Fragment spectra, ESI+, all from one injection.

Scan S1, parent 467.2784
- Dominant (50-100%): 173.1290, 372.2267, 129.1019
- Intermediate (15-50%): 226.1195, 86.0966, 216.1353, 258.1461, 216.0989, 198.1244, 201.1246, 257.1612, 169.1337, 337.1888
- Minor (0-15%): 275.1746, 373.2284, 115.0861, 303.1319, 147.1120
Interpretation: Low-mass fragments fit 115.0861 C5H11N2O+, 86.0966 C5H12N+. Retention 3.0 min.

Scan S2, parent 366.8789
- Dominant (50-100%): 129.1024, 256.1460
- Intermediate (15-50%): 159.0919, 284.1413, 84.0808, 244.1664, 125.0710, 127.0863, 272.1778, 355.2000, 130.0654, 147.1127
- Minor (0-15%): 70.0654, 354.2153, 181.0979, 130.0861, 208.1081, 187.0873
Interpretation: Low-mass fragments fit 130.0654 C9H8N+, 84.0808 C5H10N+, 70.0654 C4H8N+. Retention 3.0 min.

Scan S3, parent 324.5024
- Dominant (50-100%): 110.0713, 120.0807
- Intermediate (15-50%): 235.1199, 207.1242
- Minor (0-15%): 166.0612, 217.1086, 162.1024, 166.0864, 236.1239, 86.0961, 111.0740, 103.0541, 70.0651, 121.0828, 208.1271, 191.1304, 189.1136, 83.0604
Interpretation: Low-mass fragments fit 120.0807 C8H10N+, 103.0541 C8H7+, 86.0961 C5H12N+. Retention 3.0 min.

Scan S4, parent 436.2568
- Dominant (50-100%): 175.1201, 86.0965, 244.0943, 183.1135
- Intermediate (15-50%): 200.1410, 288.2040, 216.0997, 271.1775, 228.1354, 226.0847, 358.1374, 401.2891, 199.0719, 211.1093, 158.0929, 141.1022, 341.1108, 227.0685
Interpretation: Low-mass fragments fit 86.0965 C5H12N+. Retention 3.0 min.

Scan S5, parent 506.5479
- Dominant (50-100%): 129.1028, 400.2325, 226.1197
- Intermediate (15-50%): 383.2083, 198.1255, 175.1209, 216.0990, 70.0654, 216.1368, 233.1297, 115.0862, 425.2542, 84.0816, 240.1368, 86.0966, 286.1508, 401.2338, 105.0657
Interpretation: Low-mass fragments fit 129.1028 C6H13N2O+, 115.0862 C5H11N2O+, 86.0966 C5H12N+, 84.0816 C5H10N+, 70.0654 C4H8N+. Retention 3.1 min.

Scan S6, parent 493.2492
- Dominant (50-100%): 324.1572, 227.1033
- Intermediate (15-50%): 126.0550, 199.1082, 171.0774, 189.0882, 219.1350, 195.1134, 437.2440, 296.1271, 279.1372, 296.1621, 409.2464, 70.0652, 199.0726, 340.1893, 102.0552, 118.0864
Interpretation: Low-mass fragments fit 118.0864 C5H12NO2+, 102.0552 C4H8NO2+, 70.0652 C4H8N+. Retention 3.1 min.

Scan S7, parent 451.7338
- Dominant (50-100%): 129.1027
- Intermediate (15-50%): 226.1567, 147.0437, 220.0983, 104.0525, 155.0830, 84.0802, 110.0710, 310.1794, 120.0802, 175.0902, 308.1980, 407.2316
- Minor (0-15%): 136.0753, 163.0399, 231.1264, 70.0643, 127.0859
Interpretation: Low-mass fragments fit 84.0802 C5H10N+, 70.0643 C4H8N+. Retention 3.1 min.

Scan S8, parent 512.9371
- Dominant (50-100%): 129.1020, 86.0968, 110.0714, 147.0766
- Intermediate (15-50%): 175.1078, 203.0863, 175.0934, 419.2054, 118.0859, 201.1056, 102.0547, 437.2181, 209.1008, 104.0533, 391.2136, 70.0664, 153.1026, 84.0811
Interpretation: Low-mass fragments fit 118.0859 C5H12NO2+, 102.0547 C4H8NO2+, 86.0968 C5H12N+, 84.0811 C5H10N+, 70.0664 C4H8N+. Retention 3.1 min.

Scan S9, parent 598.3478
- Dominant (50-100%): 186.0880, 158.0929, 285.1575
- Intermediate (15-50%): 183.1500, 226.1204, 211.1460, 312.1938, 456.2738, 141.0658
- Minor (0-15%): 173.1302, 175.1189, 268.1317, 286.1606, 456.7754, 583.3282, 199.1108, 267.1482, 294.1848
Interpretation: Not annotated. Retention 3.2 min.

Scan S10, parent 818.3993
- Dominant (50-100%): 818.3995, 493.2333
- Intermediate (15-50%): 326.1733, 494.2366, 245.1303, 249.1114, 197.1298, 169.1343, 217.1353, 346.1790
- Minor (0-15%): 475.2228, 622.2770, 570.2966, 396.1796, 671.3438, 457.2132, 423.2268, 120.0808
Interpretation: Low-mass fragments fit 169.1343 C9H17N2O+, 120.0808 C8H10N+. Retention 3.2 min.

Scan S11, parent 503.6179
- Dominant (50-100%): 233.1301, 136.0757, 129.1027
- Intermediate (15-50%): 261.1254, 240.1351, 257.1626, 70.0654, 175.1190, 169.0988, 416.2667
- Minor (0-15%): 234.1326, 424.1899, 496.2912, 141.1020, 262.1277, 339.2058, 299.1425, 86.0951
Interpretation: Low-mass fragments fit 86.0951 C5H12N+, 70.0654 C4H8N+. Retention 3.2 min.

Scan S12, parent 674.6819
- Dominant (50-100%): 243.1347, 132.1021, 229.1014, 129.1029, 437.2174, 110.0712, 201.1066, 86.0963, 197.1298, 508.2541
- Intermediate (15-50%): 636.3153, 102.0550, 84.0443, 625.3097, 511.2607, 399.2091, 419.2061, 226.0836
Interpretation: Ranked ion formulas (unconfirmed): C45H88NO2+, score 0.55. Low-mass fragments fit 102.0550 C4H8NO2+, 86.0963 C5H12N+, 84.0443 C4H6NO+. Retention 3.3 min.

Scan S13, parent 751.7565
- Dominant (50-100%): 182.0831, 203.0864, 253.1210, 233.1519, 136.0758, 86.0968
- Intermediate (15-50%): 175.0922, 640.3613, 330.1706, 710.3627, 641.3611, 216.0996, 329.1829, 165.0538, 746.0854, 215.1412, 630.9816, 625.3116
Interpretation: Low-mass fragments fit 86.0968 C5H12N+. Retention 3.4 min.

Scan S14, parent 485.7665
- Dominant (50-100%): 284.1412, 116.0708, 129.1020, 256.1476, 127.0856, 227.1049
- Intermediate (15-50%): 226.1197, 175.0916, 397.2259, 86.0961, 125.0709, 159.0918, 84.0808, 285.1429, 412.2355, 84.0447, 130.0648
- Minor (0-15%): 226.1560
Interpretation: Low-mass fragments fit 130.0648 C9H8N+, 116.0708 C5H10NO2+, 86.0961 C5H12N+, 84.0808 C5H10N+, 84.0447 C4H6NO+. Retention 3.4 min.

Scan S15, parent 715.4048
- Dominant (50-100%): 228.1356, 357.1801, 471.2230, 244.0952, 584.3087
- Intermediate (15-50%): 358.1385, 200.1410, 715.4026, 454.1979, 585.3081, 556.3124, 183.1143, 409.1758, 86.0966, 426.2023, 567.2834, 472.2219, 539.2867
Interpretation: Low-mass fragments fit 86.0966 C5H12N+. Retention 3.4 min.

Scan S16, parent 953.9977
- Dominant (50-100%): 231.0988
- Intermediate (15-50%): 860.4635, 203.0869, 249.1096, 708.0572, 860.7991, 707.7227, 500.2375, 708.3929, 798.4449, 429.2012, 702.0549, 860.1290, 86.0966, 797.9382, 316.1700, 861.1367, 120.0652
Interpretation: Low-mass fragments fit 120.0652 C4H10NO3+, 86.0966 C5H12N+. Retention 3.4 min.

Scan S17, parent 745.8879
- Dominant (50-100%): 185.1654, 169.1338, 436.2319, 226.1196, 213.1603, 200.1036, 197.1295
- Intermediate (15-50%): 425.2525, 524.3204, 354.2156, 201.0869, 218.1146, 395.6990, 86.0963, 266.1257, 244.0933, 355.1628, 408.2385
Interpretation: Low-mass fragments fit 86.0963 C5H12N+. Retention 3.5 min.

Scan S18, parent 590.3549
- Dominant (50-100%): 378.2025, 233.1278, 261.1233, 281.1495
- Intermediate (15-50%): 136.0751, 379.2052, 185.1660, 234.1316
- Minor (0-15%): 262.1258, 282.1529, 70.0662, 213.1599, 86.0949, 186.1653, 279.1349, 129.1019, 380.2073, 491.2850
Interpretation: C30H48N5O7+; most likely C30H47N5O7 as [M+H]+. No structure assigned. (p = 0.88). Retention 3.5 min.
Assigned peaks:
- 70.0662 C4H8N+
- 86.0949 C5H12N+
- 136.0751 C8H10NO+
- 213.1599 C11H21N2O2+
- 233.1278 C13H17N2O2+
- 261.1233 C14H17N2O3+
- 281.1495 C14H21N2O4+
- 378.2025 C19H28N3O5+

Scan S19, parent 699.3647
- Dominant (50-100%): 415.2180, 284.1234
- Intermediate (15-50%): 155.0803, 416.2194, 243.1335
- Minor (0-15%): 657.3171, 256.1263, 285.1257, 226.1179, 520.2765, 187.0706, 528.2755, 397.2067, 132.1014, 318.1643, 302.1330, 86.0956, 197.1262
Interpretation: Precursor loses C3H6 to 657.3171. Low-mass fragments fit 86.0956 C5H12N+. Retention 3.5 min.

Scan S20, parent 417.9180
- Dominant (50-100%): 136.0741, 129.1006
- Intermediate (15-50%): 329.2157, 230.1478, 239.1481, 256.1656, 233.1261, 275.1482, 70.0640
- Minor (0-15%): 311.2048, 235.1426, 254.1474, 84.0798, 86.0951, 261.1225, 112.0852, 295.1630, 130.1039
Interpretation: Low-mass fragments fit 86.0951 C5H12N+, 84.0798 C5H10N+, 70.0640 C4H8N+. Retention 3.6 min.

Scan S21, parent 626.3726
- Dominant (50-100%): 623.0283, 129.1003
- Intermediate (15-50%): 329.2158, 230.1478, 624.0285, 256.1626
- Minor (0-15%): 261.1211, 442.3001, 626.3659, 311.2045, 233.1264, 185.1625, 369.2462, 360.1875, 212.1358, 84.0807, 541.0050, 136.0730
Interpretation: Low-mass fragments fit 84.0807 C5H10N+. Retention 3.6 min.

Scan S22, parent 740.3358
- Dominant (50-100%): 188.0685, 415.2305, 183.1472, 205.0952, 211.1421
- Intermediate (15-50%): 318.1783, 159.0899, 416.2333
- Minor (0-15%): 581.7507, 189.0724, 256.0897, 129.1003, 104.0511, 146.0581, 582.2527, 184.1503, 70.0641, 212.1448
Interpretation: Low-mass fragments fit 70.0641 C4H8N+. Retention 3.6 min.

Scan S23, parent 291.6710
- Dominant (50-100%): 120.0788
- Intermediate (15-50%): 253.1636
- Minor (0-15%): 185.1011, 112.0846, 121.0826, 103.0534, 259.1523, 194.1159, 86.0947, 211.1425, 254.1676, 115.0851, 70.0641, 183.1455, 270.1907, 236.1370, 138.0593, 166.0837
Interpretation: Low-mass fragments fit 86.0947 C5H12N+, 70.0641 C4H8N+. Retention 3.6 min.

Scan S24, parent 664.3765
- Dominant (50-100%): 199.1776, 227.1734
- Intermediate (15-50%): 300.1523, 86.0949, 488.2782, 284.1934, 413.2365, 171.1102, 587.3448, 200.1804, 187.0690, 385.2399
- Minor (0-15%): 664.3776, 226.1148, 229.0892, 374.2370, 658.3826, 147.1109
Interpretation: Low-mass fragments fit 147.1109 C6H15N2O2+, 86.0949 C5H12N+. Retention 3.6 min.

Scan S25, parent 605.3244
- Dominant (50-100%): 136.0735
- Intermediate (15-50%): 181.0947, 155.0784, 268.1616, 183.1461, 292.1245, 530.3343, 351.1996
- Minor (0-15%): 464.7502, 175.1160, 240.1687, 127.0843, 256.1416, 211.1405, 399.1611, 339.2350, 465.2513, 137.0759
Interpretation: No confident match or formula. Retention 3.7 min.

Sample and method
Source: Mus musculus
MS platform: impact
Study design: Untargeted LC-MS/MS metabolomics of a large set of mouse-derived samples arranged in 96-well plates, with solvent blanks, 50% methanol controls and standard mix QCs.
Run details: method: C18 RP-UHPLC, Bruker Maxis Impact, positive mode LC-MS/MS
